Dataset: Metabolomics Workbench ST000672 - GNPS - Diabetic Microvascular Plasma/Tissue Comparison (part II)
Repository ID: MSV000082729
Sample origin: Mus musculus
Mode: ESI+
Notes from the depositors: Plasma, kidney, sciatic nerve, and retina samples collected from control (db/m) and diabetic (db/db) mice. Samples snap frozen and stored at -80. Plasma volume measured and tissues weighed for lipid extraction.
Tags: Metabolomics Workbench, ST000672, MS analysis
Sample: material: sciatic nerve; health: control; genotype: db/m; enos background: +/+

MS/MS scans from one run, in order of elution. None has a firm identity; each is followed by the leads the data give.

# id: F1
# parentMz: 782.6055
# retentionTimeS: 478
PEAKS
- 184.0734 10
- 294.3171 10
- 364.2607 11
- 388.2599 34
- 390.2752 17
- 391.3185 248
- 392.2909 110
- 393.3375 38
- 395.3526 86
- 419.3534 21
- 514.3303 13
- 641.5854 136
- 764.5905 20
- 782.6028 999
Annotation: Ion formula C45H85NO7P+; adduct and structure open. Likely class: Glycerophospholipids.
Fragment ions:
- 782.6028 = C45H85NO7P+ precursor
- 641.5854 = C43H77O3+
- 514.3303 = C27H49NO6P+
- 419.3534 = C27H47O3+
- 395.3526 = C25H47O3+
- 393.3375 = C25H45O3+
- 392.2909 = C20H43NO4P+
- 390.2752 = C20H41NO4P+
- 388.2599 = C20H39NO4P+
- 364.2607 = C18H39NO4P+
- 294.3171 = C20H40N+
- 184.0734 = C5H15NO4P+

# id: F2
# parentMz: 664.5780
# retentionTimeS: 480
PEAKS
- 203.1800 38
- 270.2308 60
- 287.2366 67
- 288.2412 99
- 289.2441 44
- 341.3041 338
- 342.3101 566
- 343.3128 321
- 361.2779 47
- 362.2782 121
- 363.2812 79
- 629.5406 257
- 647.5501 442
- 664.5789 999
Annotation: Ion formula C41H76NO5+; adduct and structure open. The selected precursor is its M+2 isotope peak.

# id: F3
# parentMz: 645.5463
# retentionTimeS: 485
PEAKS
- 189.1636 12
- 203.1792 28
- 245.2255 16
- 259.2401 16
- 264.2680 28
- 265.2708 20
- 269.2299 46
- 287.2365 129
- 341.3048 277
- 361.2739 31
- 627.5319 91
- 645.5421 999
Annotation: Tentative composition C41H73O5+.
Fragment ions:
- 645.5421 = C41H73O5+ precursor
- 627.5319 = C41H71O4+
- 361.2739 = C23H37O3+
- 341.3048 = C21H41O3+
- 287.2365 = C20H31O+
- 245.2255 = C18H29+
- 203.1792 = C15H23+
- 189.1636 = C14H21+

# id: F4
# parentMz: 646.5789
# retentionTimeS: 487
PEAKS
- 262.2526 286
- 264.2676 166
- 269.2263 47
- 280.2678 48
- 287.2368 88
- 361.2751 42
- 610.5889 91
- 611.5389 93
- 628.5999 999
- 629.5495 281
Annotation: Ion formula C41H76NO4+; adduct and structure open.

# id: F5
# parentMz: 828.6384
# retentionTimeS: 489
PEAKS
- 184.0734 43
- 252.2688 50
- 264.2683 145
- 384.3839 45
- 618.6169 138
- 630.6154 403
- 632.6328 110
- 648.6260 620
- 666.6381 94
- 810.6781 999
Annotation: Tentative composition C47H89NO8P+. The selected precursor is its M+2 isotope peak.

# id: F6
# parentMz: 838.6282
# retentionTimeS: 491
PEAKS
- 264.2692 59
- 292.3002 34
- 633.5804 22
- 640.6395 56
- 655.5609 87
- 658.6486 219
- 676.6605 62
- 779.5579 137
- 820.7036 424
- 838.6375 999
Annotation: Tentative composition C46H90NNaO8P+.
Fragment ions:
- 838.6375 = C46H90NNaO8P+ precursor
- 779.5579 = C43H81NaO8P+
- 292.3002 = C20H38N+
- 264.2692 = C18H34N+

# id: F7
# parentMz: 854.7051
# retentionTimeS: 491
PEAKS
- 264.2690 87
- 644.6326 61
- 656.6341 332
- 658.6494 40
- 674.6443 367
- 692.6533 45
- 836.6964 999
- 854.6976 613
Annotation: Mass differences fit H2O to 836.6964, C6H12O6 to 674.6443.

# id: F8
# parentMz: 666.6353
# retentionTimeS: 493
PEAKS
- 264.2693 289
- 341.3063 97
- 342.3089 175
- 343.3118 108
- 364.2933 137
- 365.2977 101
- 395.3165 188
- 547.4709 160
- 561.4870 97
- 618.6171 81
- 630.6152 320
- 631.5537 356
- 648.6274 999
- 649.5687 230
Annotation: Ion C42H84NO4+, likely [M+H]+ of C42H83NO4; structure open. A better scan would help confirm this.
Fragment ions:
- 648.6274 = C42H82NO3+
- 630.6152 = C42H80NO2+
- 618.6171 = C41H80NO2+
- 341.3063 = C21H41O3+
- 264.2693 = C18H34N+

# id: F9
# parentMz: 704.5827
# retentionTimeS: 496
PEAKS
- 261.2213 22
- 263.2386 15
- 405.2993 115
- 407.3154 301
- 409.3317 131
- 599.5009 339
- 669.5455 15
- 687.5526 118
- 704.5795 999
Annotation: Ion C43H78NO6+, likely [M+NH4]+ of C43H74O6; structure open.
Fragment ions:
- 704.5795 = C43H78NO6+ precursor
- 687.5526 = C43H75O6+
- 669.5455 = C43H73O5+
- 599.5009 = C39H67O4+
- 409.3317 = C25H45O4+
- 407.3154 = C25H43O4+
- 405.2993 = C25H41O4+
- 263.2386 = C18H31O+
- 261.2213 = C18H29O+

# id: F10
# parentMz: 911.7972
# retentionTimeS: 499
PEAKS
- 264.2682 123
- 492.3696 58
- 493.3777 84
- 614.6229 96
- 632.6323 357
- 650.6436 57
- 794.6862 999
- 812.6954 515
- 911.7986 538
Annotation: A weak lead: HexCer 48:2;O2, C54H103NO8, [M+NH4]+.
Fragment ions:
- 911.7986 = C54H107N2O8+ precursor
- 812.6954 = C48H94NO8+
- 794.6862 = C48H92NO7+
- 650.6436 = C42H84NO3+
- 632.6323 = C42H82NO2+
- 614.6229 = C42H80NO+
- 492.3696 = C29H50NO5+
- 264.2682 = C18H34N+

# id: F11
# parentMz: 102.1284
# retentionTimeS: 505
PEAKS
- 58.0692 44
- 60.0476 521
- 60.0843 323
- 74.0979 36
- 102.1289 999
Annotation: Tentative composition C6H16N+.

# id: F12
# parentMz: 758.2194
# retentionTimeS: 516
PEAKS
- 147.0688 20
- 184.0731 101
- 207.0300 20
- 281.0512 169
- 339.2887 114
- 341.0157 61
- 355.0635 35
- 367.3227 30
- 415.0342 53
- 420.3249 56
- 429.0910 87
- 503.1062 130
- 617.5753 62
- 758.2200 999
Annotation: Likely siloxane background ion.

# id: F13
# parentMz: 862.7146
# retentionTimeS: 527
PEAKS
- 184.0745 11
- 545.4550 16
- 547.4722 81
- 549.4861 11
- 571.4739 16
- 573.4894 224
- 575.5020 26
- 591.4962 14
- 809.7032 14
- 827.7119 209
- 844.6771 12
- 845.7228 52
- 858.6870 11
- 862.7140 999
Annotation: Likely the lipid HexCer 44:1;O2 (C50H97NO8, [M+Na]+). This ion alone may not settle the call.
Fragment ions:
- 862.7140 = C50H97NNaO8+ precursor
- 573.4894 = C35H66NaO4+
- 571.4739 = C35H64NaO4+
- 545.4550 = C33H62NaO4+

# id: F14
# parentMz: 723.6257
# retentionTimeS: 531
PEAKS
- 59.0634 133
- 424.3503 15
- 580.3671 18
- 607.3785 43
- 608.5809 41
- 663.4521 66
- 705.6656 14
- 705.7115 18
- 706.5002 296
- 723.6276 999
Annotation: Ion formula C43H83N2O6+; adduct and structure open. This ion alone may not settle the call.

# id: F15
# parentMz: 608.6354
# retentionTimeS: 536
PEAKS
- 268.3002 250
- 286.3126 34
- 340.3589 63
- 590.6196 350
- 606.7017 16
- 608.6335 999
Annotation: Ion formula C40H82NO2+; adduct and structure open. A better scan would help confirm this.
